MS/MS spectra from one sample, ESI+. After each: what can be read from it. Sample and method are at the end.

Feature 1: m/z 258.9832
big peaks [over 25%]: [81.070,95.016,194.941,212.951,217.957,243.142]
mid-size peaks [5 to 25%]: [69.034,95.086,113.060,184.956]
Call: Formula: undetermined. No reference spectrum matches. Elutes at 2.5 min.

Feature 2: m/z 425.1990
big peaks [over 25%]: [425.197 [C23H26FN4O3+ (precursor)]]
mid-size peaks [5 to 25%]: [70.066 [C4H8N+],86.097 [C5H12N+],407.186 [C23H24FN4O2+ (loss of H2O)]]
small peaks [up to 5%]: [72.081 [C4H10N+],74.097 [C4H12N+],84.081 [C5H10N+],97.065 [C6H9O+],120.081,409.207]
Call: Best ion formula, uncertain: C23H26FN4O3+. (p = 0.60). Elutes at 2.6 min.

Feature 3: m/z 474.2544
big peaks [over 25%]: [73.029 [C3H5O2+],89.060 [C4H9O2+],103.039 [C4H7O3+],133.086 [C6H13O3+]]
mid-size peaks [5 to 25%]: [74.097,86.097,87.044 [C4H7O2+],131.034 [C5H7O4+],131.070 [C6H11O3+],177.112 [C8H17O4+]]
Call: Ion C19H40NO12+, likely [M+NH4]+ of C19H36O12; structure open. Class: Carboxylic acids and derivatives. (p = 0.88). Elutes at 2.6 min.
Ranked candidates for C19H36O12 [M+NH4]+: O=COCCOCCOCCOCCOCCOCCOCCOCCOCC(=O)O (in silico) (0.16); something else (0.84)

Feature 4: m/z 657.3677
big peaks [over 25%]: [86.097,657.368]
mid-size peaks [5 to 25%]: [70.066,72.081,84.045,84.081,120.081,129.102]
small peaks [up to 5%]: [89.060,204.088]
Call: By mass alone: 120.081 C8H10N+, 89.060 C4H9O2+, 86.097 C5H12N+, 84.081 C5H10N+, 84.045 C4H6NO+, 72.081 C4H10N+, 70.066 C4H8N+. Often a marker: 120.081 (phenylalanine immonium), 86.097 (leucine or isoleucine immonium), 84.081 (lysine or pipecolate immonium); isomers are possible. Formula: undetermined. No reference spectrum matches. Elutes at 2.7 min.

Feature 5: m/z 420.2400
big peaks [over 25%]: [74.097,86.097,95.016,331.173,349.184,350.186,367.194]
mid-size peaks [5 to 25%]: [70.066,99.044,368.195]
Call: By mass alone: 86.097 C5H12N+, 74.097 C4H12N+, 70.066 C4H8N+. Often a marker: 86.097 (leucine or isoleucine immonium), 70.066 (proline immonium); isomers are possible. Formula: undetermined. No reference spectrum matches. Elutes at 2.5 min.

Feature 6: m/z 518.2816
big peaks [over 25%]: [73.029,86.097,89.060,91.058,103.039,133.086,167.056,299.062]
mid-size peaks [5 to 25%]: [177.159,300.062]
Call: By mass alone: 103.039 C4H7O3+, 89.060 C4H9O2+, 86.097 C5H12N+, 73.029 C3H5O2+. Often a marker: 89.060 (polyethylene glycol unit), 86.097 (leucine or isoleucine immonium); isomers are possible. Formula: undetermined. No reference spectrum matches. Elutes at 2.8 min.

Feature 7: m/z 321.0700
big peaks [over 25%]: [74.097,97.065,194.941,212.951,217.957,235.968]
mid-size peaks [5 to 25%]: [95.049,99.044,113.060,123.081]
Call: By mass alone: 74.097 C4H12N+. Formula: undetermined. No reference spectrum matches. Elutes at 2.5 min.

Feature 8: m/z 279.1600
big peaks [over 25%]: [149.023 [C8H5O3+],189.112 [C9H17O4+ (loss of C7H6)],227.128 [C12H19O4+ (loss of C4H4)],243.141,245.138]
mid-size peaks [5 to 25%]: [57.070 [C4H9+],97.065 [C6H9O+],113.060 [C6H9O2+],123.080 [C8H11O+],125.096 [C8H13O+]]
Call: Ion C16H23O4+, likely [M+H]+ of C16H22O4; structure open. (p = 1.00). Elutes at 2.6 min.
Ranked candidates for C16H22O4 [M+H]+: Dibutyl phthalate, CCCCOC(=O)c1ccccc1C(=O)OCCCC (0.27); Diisobutyl phthalate, CC(C)COC(=O)c1ccccc1C(=O)OCC(C)C (0.08); something else (0.65)

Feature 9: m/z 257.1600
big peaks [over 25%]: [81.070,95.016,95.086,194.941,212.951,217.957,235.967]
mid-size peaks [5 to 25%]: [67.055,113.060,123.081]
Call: Formula: undetermined. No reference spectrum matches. Elutes at 2.5 min.

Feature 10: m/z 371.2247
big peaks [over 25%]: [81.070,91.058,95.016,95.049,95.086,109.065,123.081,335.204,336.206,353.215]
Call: Precursor loses H2O to 353.215, 2 H2O to 335.204. Ranked ion formulas (unconfirmed): C20H35O4S+ 0.68. Under C20H35O4S+: fragments: 353.215 C20H33O3S+, 335.204 C20H31O2S+, 123.081 C8H11O+, 109.065 C7H9O+, 95.086 C7H11+, 95.049 C6H7O+, 95.016 C2H7O2S+, 91.058 C4H11S+, 81.070 C6H9+. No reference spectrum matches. Elutes at 2.7 min.

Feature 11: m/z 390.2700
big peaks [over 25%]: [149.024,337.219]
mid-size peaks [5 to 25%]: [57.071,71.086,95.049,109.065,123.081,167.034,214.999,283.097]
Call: By mass alone: 71.086 C5H11+, 57.071 C4H9+. Ranked ion formulas (unconfirmed): C20H40NO4S+ 0.12. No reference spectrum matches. Elutes at 2.6 min.

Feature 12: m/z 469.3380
big peaks [over 25%]: [70.066 [C4H8N+],86.097 [C5H12N+],100.076 [C5H10NO+],100.112 [C6H14N+],451.328 [C24H43N4O4+ (loss of H2O)],452.331,469.338 [C24H45N4O5+ (precursor)]]
mid-size peaks [5 to 25%]: [84.081 [C5H10N+],129.102 [C6H13N2O+],210.150 [C12H20NO2+]]
Call: Best ion formula, uncertain: C24H45N4O5+. (p = 0.75). Elutes at 2.5 min.

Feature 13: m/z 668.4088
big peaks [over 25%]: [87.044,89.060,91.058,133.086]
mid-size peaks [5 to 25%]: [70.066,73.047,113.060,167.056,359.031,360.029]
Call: By mass alone: 89.060 C4H9O2+, 87.044 C4H7O2+, 70.066 C4H8N+. Often a marker: 89.060 (polyethylene glycol unit); isomers are possible. Formula: undetermined. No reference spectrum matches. Elutes at 2.6 min.

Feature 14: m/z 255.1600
big peaks [over 25%]: [89.060,95.016,95.086 [C7H11+],97.065 [C6H9O+],109.101 [C8H13+],123.081 [C8H11O+],137.096 [C9H13O+],179.107 [C11H15O2+ (loss of C3H8O2)],213.102,232.928]
Call: Ion C14H23O4+, likely [M+H]+ of C14H22O4; structure open. (p = 0.84). Elutes at 2.6 min.

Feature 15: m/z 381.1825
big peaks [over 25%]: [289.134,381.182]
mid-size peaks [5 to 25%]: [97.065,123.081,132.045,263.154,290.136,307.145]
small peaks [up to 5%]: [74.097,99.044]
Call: By mass alone: 74.097 C4H12N+. Formula: undetermined. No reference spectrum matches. Elutes at 2.5 min.

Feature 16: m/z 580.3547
big peaks [over 25%]: [87.044 [C4H7O2+],89.060 [C4H9O2+]]
mid-size peaks [5 to 25%]: [73.029 [C3H5O2+],86.097,88.048,113.060 [C6H9O2+],131.070 [C6H11O3+],133.086 [C6H13O3+]]
small peaks [up to 5%]: [72.081,177.112 [C8H17O4+]]
Call: Best ion formula, uncertain: C24H54NO14+. Class: Organooxygen compounds. (p = 0.66). Elutes at 2.5 min.
Ranked candidates for C24H50O14 [M+NH4]+: OCCOCCOCCOCCOCCOCCOCCOCCOCCOCCOCCOCCOO (0.20); OCCOCCOCCOCCOCCOCCOOCCOCCOCCOCCOCCOCCO (0.04); something else (0.76)

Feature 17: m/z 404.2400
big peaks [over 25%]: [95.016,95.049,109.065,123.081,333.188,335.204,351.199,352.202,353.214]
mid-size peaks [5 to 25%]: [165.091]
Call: Formula: undetermined. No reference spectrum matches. Elutes at 2.7 min.

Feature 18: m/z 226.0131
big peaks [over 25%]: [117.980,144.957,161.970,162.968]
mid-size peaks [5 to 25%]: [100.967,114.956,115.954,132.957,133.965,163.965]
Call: Reads as inorganic or metal-containing ion. (p = 0.80). Elutes at 2.6 min.

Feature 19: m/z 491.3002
big peaks [over 25%]: [491.300 [C24H44KN4O4+ (precursor)]]
mid-size peaks [5 to 25%]: [70.065 [C4H8N+],86.096 [C5H12N+]]
small peaks [up to 5%]: [59.050 [C3H7O+],72.081 [C4H10N+],84.081 [C5H10N+],89.060,103.075 [C5H11O2+],116.107 [C6H14NO+],120.081 [C8H10N+]]
Call: [M+K]+ of C24H44N4O4; best candidate, uncertain: O=C1CCCCC(=O)NCCCCCCNC(=O)CCCCC(=O)NCCCCCCN1. Class: Lactams. This ion alone may not settle the call. (p = 0.52). Elutes at 2.7 min.

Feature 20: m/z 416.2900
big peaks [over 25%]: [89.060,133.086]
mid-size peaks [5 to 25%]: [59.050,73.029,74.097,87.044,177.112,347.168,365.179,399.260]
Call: By mass alone: 89.060 C4H9O2+, 87.044 C4H7O2+, 74.097 C4H12N+, 73.029 C3H5O2+, 59.050 C3H7O+. Often a marker: 89.060 (polyethylene glycol unit); isomers are possible. Formula: undetermined. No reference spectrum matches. Elutes at 2.6 min.

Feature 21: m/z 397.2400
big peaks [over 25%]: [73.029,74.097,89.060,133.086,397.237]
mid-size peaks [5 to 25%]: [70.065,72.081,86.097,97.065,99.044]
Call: By mass alone: 89.060 C4H9O2+, 86.097 C5H12N+, 74.097 C4H12N+, 73.029 C3H5O2+, 72.081 C4H10N+, 70.065 C4H8N+. Often a marker: 89.060 (polyethylene glycol unit), 86.097 (leucine or isoleucine immonium), 70.065 (proline immonium); isomers are possible. Formula: undetermined. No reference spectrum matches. Elutes at 2.5 min.

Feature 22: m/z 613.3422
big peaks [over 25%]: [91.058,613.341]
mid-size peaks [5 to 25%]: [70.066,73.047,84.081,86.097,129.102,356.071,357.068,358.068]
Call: By mass alone: 86.097 C5H12N+, 84.081 C5H10N+, 70.066 C4H8N+. Often a marker: 86.097 (leucine or isoleucine immonium), 84.081 (lysine or pipecolate immonium), 70.066 (proline immonium); isomers are possible. Formula: undetermined. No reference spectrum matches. Elutes at 2.7 min.

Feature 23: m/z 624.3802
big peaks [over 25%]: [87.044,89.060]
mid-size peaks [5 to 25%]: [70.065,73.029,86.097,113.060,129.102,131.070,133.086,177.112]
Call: By mass alone: 89.060 C4H9O2+, 87.044 C4H7O2+, 86.097 C5H12N+, 73.029 C3H5O2+, 70.065 C4H8N+. Often a marker: 89.060 (polyethylene glycol unit); isomers are possible. Formula: undetermined. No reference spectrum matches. Elutes at 2.6 min.

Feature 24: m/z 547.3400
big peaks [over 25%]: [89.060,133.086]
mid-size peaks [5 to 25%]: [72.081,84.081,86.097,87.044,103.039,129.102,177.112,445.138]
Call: By mass alone: 103.039 C4H7O3+, 89.060 C4H9O2+, 87.044 C4H7O2+, 86.097 C5H12N+, 84.081 C5H10N+, 72.081 C4H10N+. Often a marker: 89.060 (polyethylene glycol unit); isomers are possible. Ranked ion formulas (unconfirmed): C30H47N2O7+ 0.17. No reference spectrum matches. Elutes at 2.6 min.

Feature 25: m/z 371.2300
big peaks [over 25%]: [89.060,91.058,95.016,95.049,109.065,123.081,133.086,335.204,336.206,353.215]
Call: By mass alone: 89.060 C4H9O2+. Often a marker: 89.060 (polyethylene glycol unit); isomers are possible. Formula: undetermined. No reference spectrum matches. Elutes at 2.6 min.

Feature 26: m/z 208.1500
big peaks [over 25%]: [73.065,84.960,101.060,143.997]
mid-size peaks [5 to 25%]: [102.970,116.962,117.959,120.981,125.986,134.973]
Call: By mass alone: 73.065 C4H9O+. Formula: undetermined. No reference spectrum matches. Elutes at 2.5 min.

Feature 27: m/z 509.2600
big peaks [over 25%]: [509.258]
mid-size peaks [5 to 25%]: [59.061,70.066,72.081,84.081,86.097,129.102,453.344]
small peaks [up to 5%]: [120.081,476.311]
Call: By mass alone: 120.081 C8H10N+, 86.097 C5H12N+, 84.081 C5H10N+, 72.081 C4H10N+, 70.066 C4H8N+, 59.061 C2H7N2+. Often a marker: 120.081 (phenylalanine immonium), 86.097 (leucine or isoleucine immonium), 84.081 (lysine or pipecolate immonium); isomers are possible. Formula: undetermined. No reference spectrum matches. Elutes at 2.7 min.

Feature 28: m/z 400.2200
big peaks [over 25%]: [73.029 [C3H5O2+],89.060 [C4H9O2+],133.086 [C6H13O3+]]
mid-size peaks [5 to 25%]: [74.097,177.112 [C8H17O4+],205.107 [C9H17O5+],327.201 [C14H31O8+ (loss of C2H3NO2)]]
small peaks [up to 5%]: [328.205,355.198 [C15H31O9+ (loss of CH3NO)],400.219 [C16H34NO10+ (precursor)]]
Call: Best ion formula, uncertain: C16H34NO10+. (p = 0.65). Elutes at 2.6 min.
Ranked candidates for C16H30O10 [M+NH4]+: O=C(O)CCOCCOCCOCCOCCOCCOCCC(=O)O (0.38); O=COCCOCCOCCOCCOCCOCCOCCOC=O (in silico) (0.03); something else (0.59)

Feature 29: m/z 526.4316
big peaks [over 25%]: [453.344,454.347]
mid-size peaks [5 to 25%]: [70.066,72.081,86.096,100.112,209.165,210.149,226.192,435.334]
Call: By mass alone: 100.112 C6H14N+, 86.096 C5H12N+, 72.081 C4H10N+, 70.066 C4H8N+. Formula: undetermined. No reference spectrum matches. Elutes at 2.7 min.

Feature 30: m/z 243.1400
big peaks [over 25%]: [67.055 [C5H7+],81.070 [C6H9+],95.016 [C2H7O2S+],95.086 [C7H11+],107.086 [C8H11+],243.142 [C13H23O2S+ (precursor)]]
mid-size peaks [5 to 25%]: [97.101 [C7H13+],125.096 [C8H13O+],180.978,189.112]
Call: Best ion formula, uncertain: C13H23O2S+. (p = 0.79). Elutes at 2.5 min.

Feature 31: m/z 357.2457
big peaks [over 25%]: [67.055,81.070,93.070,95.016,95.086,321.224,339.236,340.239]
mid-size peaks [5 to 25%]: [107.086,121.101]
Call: Precursor loses H2O to 339.236, 2 H2O to 321.224. Ranked ion formulas (unconfirmed): C20H37O3S+ 0.70. Under C20H37O3S+: peaks explained: 339.236 C20H35O2S+, 321.224 C20H33OS+, 121.101 C9H13+, 107.086 C8H11+, 95.086 C7H11+, 95.016 C2H7O2S+, 93.070 C7H9+, 81.070 C6H9+, 67.055 C5H7+. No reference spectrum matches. Elutes at 2.7 min.

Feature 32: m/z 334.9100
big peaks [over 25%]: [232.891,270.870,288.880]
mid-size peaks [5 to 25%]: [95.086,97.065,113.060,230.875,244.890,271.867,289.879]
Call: Reads as inorganic or metal-containing ion. (p = 0.80). Elutes at 2.6 min.

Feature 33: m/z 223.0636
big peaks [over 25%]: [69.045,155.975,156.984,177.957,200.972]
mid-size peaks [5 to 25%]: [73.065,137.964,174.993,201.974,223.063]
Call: By mass alone: 73.065 C4H9O+, 69.045 C3H5N2+. Formula: undetermined. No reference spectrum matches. Elutes at 2.6 min.

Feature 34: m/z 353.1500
big peaks [over 25%]: [235.123 [C16H15N2+],261.102 [C17H13N2O+ (loss of C3H8O3)],353.150 [C20H21N2O4+ (precursor)]]
mid-size peaks [5 to 25%]: [89.060,95.016,95.086 [C7H11+],97.065 [C6H9O+],142.065 [C10H8N+],262.105,279.113 [C17H15N2O2+ (loss of C3H6O2)]]
Call: Best ion formula, uncertain: C20H21N2O4+. (p = 0.58). Elutes at 2.5 min.

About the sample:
Mass spectrometer: Q Exactive
Preparation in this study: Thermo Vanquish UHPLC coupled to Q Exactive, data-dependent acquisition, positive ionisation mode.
Method: Q Exactive, Vanquish, DDA, positive mode
Study: cyclic peptide 94NPD2 - positive mode
